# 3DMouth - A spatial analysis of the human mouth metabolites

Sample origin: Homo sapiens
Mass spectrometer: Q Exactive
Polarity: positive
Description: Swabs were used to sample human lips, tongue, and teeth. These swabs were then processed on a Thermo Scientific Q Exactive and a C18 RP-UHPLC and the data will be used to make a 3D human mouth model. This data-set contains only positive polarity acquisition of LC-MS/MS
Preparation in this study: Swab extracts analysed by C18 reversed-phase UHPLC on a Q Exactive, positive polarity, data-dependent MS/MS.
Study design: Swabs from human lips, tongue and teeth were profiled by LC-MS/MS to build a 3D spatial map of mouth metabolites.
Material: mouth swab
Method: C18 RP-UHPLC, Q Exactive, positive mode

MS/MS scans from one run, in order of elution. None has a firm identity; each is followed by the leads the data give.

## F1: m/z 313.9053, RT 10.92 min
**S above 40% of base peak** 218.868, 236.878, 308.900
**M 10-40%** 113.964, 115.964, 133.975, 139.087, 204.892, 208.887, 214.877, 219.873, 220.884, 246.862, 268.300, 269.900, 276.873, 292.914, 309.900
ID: Likely inorganic or metal-containing ion. (p = 0.80)

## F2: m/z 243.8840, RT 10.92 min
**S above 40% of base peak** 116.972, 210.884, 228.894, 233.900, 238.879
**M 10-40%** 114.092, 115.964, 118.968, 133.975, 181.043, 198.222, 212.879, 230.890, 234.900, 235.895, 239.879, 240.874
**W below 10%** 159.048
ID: Likely inorganic or metal-containing ion. (p = 0.80)

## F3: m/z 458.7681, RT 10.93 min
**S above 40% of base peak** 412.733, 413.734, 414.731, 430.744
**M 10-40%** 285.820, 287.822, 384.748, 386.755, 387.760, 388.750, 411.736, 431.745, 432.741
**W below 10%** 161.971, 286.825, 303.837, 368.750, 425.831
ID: Likely inorganic or metal-containing ion. (p = 0.80)
